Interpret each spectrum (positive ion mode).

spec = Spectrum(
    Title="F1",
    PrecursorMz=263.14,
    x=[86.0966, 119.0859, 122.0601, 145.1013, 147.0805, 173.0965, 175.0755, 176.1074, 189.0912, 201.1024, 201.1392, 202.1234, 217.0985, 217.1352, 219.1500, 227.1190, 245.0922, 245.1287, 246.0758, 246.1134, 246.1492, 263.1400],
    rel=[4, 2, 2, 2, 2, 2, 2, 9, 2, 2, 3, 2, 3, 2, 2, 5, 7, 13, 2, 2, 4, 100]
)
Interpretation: Small ions: 122.0601 C7H8NO+, 119.0859 C9H11+, 86.0966 C5H12N+. No confident formula. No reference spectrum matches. It comes off at 2.7 min.

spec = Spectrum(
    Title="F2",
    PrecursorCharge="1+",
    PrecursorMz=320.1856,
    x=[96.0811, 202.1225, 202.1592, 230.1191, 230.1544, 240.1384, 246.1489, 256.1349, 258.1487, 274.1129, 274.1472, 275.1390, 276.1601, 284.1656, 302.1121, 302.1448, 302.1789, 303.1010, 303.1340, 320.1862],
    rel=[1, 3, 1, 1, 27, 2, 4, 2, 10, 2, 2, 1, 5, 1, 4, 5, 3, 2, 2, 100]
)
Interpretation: No confident formula. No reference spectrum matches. It comes off at 2.8 min.

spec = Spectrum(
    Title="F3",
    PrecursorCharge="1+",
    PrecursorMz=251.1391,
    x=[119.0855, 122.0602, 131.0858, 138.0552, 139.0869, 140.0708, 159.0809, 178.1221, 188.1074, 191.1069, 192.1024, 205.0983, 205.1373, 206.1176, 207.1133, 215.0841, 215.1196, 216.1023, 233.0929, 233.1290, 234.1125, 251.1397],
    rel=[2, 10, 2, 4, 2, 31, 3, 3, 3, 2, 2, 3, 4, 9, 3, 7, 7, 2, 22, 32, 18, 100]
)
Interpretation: Small ions: 140.0708 C7H10NO2+, 139.0869 C7H11N2O+, 138.0552 C7H8NO2+, 131.0858 C10H11+, 122.0602 C7H8NO+, 119.0855 C9H11+. No confident formula. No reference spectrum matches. It comes off at 2.8 min.

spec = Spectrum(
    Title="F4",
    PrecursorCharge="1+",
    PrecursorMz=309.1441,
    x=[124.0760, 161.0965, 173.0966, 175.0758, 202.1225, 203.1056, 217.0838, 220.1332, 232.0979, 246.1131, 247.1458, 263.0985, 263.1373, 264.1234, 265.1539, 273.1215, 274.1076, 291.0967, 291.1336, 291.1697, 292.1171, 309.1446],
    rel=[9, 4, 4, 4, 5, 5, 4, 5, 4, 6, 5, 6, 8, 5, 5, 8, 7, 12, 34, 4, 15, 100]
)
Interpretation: Small ions: 124.0760 C7H10NO+. No confident formula. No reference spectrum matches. It comes off at 2.8 min.

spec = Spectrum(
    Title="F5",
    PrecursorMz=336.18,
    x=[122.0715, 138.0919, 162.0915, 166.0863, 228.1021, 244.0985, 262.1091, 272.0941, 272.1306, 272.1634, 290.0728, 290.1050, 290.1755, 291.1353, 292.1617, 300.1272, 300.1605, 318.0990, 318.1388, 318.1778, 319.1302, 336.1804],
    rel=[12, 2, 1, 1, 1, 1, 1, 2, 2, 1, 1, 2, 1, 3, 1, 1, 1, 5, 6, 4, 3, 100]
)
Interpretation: Small ions: 138.0919 C8H12NO+, 122.0715 C6H8N3+. No confident formula. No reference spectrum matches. It comes off at 2.8 min.

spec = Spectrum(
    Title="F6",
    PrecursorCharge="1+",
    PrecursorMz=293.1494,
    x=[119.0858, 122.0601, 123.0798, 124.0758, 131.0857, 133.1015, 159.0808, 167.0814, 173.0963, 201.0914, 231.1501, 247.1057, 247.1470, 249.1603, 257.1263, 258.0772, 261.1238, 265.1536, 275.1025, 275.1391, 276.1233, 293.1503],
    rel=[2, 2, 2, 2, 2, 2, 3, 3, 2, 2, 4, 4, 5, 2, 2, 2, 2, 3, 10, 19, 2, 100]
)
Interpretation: Small ions: 167.0814 C8H11N2O2+, 133.1015 C10H13+, 131.0857 C10H11+, 124.0758 C7H10NO+, 122.0601 C7H8NO+, 119.0858 C9H11+. No confident formula. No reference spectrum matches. It comes off at 2.8 min.

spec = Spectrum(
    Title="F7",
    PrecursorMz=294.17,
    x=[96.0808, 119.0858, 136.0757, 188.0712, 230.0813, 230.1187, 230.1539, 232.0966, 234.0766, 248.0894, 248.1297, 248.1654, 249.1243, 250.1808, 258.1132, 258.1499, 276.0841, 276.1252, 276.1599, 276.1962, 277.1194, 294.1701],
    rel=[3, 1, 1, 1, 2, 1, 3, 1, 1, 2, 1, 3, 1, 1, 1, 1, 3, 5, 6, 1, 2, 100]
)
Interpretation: Small ions: 136.0757 C8H10NO+, 119.0858 C9H11+, 96.0808 C6H10N+. No confident formula. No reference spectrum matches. It comes off at 2.8 min.

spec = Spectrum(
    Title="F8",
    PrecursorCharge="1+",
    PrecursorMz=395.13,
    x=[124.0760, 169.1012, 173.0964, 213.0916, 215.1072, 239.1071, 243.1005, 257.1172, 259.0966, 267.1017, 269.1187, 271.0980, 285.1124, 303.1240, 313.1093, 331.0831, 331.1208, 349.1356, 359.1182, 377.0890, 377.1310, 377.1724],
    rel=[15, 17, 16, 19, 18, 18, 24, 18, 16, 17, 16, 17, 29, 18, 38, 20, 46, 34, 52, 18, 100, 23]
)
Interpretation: Small ions: 169.1012 C13H13+, 124.0760 C7H10NO+. No confident formula. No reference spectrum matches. It comes off at 2.8 min.

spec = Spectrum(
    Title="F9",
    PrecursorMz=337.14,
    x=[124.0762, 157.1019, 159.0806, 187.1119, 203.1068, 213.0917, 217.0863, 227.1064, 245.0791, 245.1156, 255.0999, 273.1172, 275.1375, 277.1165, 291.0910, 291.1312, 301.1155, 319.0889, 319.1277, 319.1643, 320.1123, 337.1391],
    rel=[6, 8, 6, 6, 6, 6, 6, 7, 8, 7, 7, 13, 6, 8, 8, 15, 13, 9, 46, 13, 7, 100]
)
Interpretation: Small ions: 124.0762 C7H10NO+. No confident formula. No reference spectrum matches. It comes off at 2.8 min.

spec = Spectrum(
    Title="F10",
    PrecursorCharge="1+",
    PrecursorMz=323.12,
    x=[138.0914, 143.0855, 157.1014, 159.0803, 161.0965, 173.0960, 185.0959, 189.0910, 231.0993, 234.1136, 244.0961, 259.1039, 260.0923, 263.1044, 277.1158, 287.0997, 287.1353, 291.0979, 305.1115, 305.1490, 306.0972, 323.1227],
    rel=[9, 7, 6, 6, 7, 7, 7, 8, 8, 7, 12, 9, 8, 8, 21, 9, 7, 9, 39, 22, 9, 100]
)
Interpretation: Small ions: 159.0803 C11H11O+, 143.0855 C11H11+, 138.0914 C8H12NO+. No confident formula. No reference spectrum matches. It comes off at 2.8 min.

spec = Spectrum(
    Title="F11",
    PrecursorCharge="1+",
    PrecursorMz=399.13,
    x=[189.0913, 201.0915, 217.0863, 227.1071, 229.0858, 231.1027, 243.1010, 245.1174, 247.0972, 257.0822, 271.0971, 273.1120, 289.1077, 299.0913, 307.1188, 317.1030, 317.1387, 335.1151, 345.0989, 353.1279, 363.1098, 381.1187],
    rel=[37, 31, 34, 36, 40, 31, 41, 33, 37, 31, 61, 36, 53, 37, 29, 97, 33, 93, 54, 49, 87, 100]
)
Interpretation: Reads as calcium adduct ion (CaC15H28O8Na+). It comes off at 2.8 min.

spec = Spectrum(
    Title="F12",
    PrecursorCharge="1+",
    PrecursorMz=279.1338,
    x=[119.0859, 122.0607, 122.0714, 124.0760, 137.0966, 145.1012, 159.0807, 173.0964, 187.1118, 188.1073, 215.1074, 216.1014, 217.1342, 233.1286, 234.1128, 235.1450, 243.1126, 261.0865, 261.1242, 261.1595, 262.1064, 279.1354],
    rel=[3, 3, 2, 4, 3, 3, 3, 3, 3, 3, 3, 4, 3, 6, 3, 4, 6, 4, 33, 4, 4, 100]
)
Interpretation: Reads as calcium adduct ion (CaC8H23N4O4+). It comes off at 2.8 min.

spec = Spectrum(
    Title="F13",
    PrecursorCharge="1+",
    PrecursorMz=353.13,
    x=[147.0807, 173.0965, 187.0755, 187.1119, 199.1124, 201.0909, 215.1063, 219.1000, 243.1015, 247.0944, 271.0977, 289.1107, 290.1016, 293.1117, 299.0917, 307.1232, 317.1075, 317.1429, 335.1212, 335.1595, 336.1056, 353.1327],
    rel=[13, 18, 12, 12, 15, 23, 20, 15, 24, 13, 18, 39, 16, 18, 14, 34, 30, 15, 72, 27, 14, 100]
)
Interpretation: Reads as calcium adduct ion (CaC16H26N2O2Cl+). It comes off at 2.9 min.

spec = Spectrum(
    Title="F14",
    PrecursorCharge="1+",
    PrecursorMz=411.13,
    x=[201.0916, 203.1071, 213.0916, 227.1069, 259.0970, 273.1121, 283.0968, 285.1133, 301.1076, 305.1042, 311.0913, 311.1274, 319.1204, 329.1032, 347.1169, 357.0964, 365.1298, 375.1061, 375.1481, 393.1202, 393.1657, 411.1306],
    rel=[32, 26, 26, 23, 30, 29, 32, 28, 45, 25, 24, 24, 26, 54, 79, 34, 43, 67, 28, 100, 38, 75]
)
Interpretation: No confident formula. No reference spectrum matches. It comes off at 2.9 min.

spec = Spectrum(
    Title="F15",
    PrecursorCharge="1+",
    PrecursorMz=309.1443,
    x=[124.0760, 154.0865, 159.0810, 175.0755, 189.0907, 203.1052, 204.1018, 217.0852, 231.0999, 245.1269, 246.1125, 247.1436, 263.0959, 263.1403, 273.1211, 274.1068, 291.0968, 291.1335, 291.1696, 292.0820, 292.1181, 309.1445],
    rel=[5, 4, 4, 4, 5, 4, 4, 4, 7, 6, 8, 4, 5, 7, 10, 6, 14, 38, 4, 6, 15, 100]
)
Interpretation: Small ions: 154.0865 C8H12NO2+, 124.0760 C7H10NO+. No confident formula. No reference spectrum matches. It comes off at 2.9 min.

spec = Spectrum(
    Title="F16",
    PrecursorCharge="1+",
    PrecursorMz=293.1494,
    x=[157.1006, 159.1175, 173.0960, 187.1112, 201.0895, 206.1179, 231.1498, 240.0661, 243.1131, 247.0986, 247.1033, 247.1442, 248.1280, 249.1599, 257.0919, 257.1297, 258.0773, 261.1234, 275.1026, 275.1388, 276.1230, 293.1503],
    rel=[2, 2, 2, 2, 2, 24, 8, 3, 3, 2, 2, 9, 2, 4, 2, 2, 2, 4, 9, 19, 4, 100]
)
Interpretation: Small ions: 159.1175 C12H15+. No confident formula. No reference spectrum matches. It comes off at 2.9 min.

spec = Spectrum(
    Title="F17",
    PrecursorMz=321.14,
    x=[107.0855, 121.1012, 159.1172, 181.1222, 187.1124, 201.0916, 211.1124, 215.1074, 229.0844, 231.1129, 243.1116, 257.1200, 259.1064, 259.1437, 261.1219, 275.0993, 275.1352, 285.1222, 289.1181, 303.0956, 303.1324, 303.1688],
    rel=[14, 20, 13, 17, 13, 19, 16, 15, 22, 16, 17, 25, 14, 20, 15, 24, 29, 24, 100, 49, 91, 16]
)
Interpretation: Reads as calcium adduct ion (CaC11H27N3O3S+). It comes off at 2.9 min.

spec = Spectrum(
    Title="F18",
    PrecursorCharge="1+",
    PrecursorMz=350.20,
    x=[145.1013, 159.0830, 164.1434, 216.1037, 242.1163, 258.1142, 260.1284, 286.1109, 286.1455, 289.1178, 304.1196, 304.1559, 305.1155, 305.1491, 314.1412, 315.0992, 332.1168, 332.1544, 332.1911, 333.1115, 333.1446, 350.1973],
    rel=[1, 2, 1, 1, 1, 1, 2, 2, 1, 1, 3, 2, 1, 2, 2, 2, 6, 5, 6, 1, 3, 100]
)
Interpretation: Small ions: 164.1434 C11H18N+. No confident formula. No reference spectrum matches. It comes off at 2.9 min.

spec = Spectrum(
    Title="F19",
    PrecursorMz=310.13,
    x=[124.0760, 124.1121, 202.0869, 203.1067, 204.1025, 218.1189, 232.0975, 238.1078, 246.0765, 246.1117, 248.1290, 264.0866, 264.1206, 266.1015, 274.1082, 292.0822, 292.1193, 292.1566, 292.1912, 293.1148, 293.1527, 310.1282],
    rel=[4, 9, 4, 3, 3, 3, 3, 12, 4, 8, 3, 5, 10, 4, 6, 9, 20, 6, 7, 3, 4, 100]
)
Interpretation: Small ions: 124.1121 C8H14N+, 124.0760 C7H10NO+. No confident formula. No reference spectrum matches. It comes off at 2.9 min.

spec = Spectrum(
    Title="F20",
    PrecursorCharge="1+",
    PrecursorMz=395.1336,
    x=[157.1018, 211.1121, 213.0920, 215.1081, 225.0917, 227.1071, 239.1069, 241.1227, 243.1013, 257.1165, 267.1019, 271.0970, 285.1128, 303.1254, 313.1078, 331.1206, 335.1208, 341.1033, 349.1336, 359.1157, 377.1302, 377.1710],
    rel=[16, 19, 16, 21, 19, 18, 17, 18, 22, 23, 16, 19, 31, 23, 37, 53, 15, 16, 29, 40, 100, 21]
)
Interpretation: No confident formula. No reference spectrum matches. It comes off at 2.9 min.

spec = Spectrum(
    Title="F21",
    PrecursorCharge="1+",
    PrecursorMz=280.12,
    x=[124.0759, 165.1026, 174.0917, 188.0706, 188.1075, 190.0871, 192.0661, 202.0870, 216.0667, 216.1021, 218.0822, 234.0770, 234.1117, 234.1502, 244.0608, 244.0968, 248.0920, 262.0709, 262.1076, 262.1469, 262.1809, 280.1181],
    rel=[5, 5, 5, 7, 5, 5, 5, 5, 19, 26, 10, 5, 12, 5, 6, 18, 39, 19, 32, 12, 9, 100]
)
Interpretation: Reads as calcium adduct ion (CaC11H23NO3Na+). It comes off at 2.9 min.

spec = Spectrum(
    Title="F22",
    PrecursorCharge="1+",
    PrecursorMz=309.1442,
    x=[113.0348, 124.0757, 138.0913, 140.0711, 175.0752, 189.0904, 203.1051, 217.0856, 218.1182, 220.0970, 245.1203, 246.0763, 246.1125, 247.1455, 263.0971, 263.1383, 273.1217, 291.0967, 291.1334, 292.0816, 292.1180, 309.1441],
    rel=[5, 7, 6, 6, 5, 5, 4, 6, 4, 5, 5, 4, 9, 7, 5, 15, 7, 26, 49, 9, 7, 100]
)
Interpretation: Small ions: 140.0711 C7H10NO2+, 138.0913 C8H12NO+, 124.0757 C7H10NO+, 113.0348 C4H5N2O2+. No confident formula. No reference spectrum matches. It comes off at 3.0 min.

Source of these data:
Source given for the study: environmental samples
MS platform: Q Exactive
Study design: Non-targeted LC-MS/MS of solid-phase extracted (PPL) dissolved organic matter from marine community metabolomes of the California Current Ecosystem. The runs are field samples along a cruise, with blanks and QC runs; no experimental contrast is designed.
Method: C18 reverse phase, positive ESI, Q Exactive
Material: seawater dissolved organic matter
Extract: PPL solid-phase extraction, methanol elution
Latitude and longitude as deposited: 34.85 N, 121.51 W
Title: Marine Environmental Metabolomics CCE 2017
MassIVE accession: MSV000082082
